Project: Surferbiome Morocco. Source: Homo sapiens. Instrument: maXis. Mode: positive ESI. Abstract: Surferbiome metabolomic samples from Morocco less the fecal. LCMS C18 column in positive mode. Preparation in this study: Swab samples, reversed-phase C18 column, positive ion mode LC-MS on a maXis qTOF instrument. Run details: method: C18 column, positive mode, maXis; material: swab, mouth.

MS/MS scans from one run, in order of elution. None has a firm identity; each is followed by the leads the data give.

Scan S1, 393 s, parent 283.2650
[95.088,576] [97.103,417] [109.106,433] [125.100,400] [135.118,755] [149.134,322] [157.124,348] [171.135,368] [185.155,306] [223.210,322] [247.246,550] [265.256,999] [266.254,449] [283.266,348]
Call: Likely the lipid FA 18:1 (C18H34O2, [M+H]+). (p = 0.80).
Peak formulas, by exact mass: 95.088: C7H11+; 97.103: C7H13+; 135.118: C10H15+; 149.134: C11H17+; 157.124: C9H17O2+; 185.155: C11H21O2+; 247.246: C18H31+; 265.256: C18H33O+; 283.266: C18H35O2+ precursor

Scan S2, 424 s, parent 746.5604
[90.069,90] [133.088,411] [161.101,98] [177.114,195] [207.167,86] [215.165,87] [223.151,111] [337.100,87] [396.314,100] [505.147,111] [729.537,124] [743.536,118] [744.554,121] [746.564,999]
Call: Neutral losses: NH3 to 729.537. No confident formula. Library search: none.

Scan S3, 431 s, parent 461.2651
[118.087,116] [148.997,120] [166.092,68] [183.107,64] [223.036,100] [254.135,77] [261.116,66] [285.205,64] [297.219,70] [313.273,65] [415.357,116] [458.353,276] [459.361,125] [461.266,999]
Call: Small ions: 118.087 C5H12NO2+. No confident formula. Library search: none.

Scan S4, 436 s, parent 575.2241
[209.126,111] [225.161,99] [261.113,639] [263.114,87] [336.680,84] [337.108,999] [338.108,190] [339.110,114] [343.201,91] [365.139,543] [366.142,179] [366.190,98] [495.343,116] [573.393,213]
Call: No confident formula. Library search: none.

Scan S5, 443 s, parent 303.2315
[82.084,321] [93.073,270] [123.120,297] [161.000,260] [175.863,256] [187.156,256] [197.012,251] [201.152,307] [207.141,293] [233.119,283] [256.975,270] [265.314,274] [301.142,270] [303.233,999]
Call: Ion formula C18H32NaO2+; adduct and structure open. This ion alone may not settle the call. Much of the strong signal is not assigned to this ion.

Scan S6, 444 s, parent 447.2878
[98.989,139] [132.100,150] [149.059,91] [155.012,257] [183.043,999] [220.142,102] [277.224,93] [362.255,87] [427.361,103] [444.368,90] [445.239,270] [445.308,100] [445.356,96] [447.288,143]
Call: Best ion formula, uncertain: C23H44O6P+. This ion alone may not settle the call. (p = 0.71).
Peak formulas, by exact mass: 155.012: C3H8O5P+; 183.043: C5H12O5P+; 447.288: C23H44O6P+ precursor

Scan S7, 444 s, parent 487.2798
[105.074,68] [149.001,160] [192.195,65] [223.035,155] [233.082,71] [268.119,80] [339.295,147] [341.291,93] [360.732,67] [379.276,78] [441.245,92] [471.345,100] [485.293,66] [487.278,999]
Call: Ion formula C23H45NaO7P+; adduct and structure open. This ion alone may not settle the call.

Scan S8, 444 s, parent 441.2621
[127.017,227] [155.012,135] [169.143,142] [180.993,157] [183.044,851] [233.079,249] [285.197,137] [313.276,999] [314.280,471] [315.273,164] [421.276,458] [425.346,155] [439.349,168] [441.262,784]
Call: No confident formula. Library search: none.
